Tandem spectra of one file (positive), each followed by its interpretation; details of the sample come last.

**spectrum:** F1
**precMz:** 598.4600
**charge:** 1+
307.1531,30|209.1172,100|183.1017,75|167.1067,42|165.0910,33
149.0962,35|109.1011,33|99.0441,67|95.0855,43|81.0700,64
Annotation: By mass alone: 109.1011 C8H13+, 95.0855 C7H11+, 81.0700 C6H9+. Candidate ion formulas, none certain: C34H65NO5P+, score 0.10. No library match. Retention 356 s.

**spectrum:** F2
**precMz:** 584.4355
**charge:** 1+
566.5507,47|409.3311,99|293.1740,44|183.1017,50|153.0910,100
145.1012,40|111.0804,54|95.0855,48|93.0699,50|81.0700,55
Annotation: By mass alone: 145.1012 C11H13+, 95.0855 C7H11+, 93.0699 C7H9+, 81.0700 C6H9+. Formula: undetermined. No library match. Retention 356 s.

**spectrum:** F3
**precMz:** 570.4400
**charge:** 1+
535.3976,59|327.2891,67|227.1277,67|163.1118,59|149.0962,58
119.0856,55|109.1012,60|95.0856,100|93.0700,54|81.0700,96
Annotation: By mass alone: 119.0856 C9H11+, 109.1012 C8H13+, 95.0856 C7H11+, 93.0700 C7H9+, 81.0700 C6H9+. Formula: undetermined. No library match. Retention 357 s.

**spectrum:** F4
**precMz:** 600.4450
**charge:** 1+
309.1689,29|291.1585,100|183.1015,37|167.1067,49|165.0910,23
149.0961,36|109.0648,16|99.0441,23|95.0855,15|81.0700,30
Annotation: C33H62NO8+; most likely C33H58O8 as [M+NH4]+. No structure assigned. A better scan would help confirm this. Estimated probability 0.75. Retention 360 s.
Peak assignments: 309.1689 = C17H25O5+; 291.1585 = C17H23O4+; 183.1015 = C10H15O3+; 167.1067 = C10H15O2+; 165.0910 = C10H13O2+; 109.0648 = C7H9O+; 99.0441 = C5H7O2+; 95.0855 = C7H11+; 81.0700 = C6H9+

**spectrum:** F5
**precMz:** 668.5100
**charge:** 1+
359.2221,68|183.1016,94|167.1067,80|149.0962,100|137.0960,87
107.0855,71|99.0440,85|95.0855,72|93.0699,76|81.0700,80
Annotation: C38H70NO8+; most likely C38H66O8 as [M+NH4]+. No structure assigned. Estimated probability 0.76. Retention 362 s.
Peak assignments: 359.2221 = C22H31O4+; 183.1016 = C10H15O3+; 167.1067 = C10H15O2+; 137.0960 = C9H13O+; 107.0855 = C8H11+; 99.0440 = C5H7O2+; 95.0855 = C7H11+; 93.0699 = C7H9+; 81.0700 = C6H9+

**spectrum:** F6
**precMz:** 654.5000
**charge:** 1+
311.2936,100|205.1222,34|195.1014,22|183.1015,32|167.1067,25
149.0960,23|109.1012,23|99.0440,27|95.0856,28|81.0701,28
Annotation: By mass alone: 109.1012 C8H13+, 95.0856 C7H11+, 81.0701 C6H9+. Formula: undetermined. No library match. Retention 362 s.

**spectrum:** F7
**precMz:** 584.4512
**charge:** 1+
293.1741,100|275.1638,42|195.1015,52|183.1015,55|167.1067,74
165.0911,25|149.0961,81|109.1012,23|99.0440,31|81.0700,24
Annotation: Tentative composition C33H62NO7+. Estimated probability 0.58. Retention 362 s.
Peak assignments: 293.1741 = C17H25O4+; 275.1638 = C17H23O3+; 195.1015 = C11H15O3+; 183.1015 = C10H15O3+; 167.1067 = C10H15O2+; 165.0911 = C10H13O2+; 109.1012 = C8H13+; 99.0440 = C5H7O2+; 81.0700 = C6H9+

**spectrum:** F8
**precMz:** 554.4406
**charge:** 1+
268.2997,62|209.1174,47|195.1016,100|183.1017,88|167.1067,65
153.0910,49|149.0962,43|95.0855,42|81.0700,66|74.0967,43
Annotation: Tentative composition C32H60NO6+. This ion alone may not settle the call. Estimated probability 0.73. Retention 362 s.
Peak assignments: 268.2997 = C18H38N+; 209.1174 = C12H17O3+; 195.1016 = C11H15O3+; 183.1017 = C10H15O3+; 167.1067 = C10H15O2+; 153.0910 = C9H13O2+; 95.0855 = C7H11+; 81.0700 = C6H9+; 74.0967 = C4H12N+

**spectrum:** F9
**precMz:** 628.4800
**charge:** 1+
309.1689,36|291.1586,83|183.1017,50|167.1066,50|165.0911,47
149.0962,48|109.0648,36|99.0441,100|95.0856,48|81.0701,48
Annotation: Tentative composition C35H66NO8+. Estimated probability 0.64. Retention 364 s.
Peak assignments: 309.1689 = C17H25O5+; 291.1586 = C17H23O4+; 183.1017 = C10H15O3+; 167.1066 = C10H15O2+; 165.0911 = C10H13O2+; 109.0648 = C7H9O+; 99.0441 = C5H7O2+; 95.0856 = C7H11+; 81.0701 = C6H9+

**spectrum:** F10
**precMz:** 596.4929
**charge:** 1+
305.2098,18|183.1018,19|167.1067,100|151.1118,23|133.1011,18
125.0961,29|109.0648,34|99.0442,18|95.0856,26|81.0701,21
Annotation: By mass alone: 95.0856 C7H11+, 81.0701 C6H9+. Formula: undetermined. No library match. Retention 367 s.

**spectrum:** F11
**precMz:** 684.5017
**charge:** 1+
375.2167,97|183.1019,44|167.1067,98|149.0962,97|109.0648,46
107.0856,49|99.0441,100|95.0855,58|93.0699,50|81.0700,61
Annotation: Tentative composition C38H70NO9+. This ion alone may not settle the call. Estimated probability 0.63. Retention 368 s.
Peak assignments: 375.2167 = C22H31O5+; 183.1019 = C10H15O3+; 167.1067 = C10H15O2+; 109.0648 = C7H9O+; 107.0856 = C8H11+; 99.0441 = C5H7O2+; 95.0855 = C7H11+; 93.0699 = C7H9+; 81.0700 = C6H9+

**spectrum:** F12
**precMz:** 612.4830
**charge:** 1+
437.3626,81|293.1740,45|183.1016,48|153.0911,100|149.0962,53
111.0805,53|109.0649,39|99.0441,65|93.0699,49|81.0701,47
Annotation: Tentative composition C35H66NO7+. Estimated probability 0.56. Retention 371 s.
Peak assignments: 437.3626 = C27H49O4+; 293.1740 = C17H25O4+; 183.1016 = C10H15O3+; 153.0911 = C9H13O2+; 111.0805 = C7H11O+; 109.0649 = C7H9O+; 99.0441 = C5H7O2+; 93.0699 = C7H9+; 81.0701 = C6H9+

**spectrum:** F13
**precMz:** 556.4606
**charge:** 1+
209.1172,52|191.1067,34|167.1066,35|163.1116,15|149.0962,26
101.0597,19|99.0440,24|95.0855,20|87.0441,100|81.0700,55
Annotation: C32H62NO6+; most likely C32H58O6 as [M+NH4]+. No structure assigned. Estimated probability 0.83. Retention 374 s.
Peak assignments: 209.1172 = C12H17O3+; 191.1067 = C12H15O2+; 167.1066 = C10H15O2+; 163.1116 = C11H15O+; 101.0597 = C5H9O2+; 99.0440 = C5H7O2+; 95.0855 = C7H11+; 87.0441 = C4H7O2+; 81.0700 = C6H9+

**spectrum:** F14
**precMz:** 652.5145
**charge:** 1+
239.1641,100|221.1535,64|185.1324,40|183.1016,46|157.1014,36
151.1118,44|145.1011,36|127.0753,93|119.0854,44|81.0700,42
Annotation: Tentative composition C38H70NO7+. A better scan would help confirm this. Estimated probability 0.70. Retention 375 s.
Peak assignments: 239.1641 = C14H23O3+; 221.1535 = C14H21O2+; 185.1324 = C14H17+; 183.1016 = C10H15O3+; 157.1014 = C12H13+; 151.1118 = C10H15O+; 145.1011 = C11H13+; 127.0753 = C7H11O2+; 119.0854 = C9H11+; 81.0700 = C6H9+

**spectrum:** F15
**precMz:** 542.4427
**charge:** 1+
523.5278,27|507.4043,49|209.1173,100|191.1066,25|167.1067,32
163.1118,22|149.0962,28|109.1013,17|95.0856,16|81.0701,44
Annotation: C31H60NO6+; most likely C31H56O6 as [M+NH4]+. No structure assigned. A better scan would help confirm this. Estimated probability 0.70. Retention 376 s.
Peak assignments: 507.4043 = C31H55O5+; 209.1173 = C12H17O3+; 191.1066 = C12H15O2+; 167.1067 = C10H15O2+; 163.1118 = C11H15O+; 109.1013 = C8H13+; 95.0856 = C7H11+; 81.0701 = C6H9+

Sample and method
Organism or sample type: Homo sapiens
Instrument: Q Exactive
Preparation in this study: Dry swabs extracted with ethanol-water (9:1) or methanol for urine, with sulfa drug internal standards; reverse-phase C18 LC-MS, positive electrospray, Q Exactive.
Extract: ethanol-water (9:1)
Material: feces
Method: C18 positive ESI, Q Exactive
Clinical group: healthy
Dataset: Amerindians UrbanizationGradient
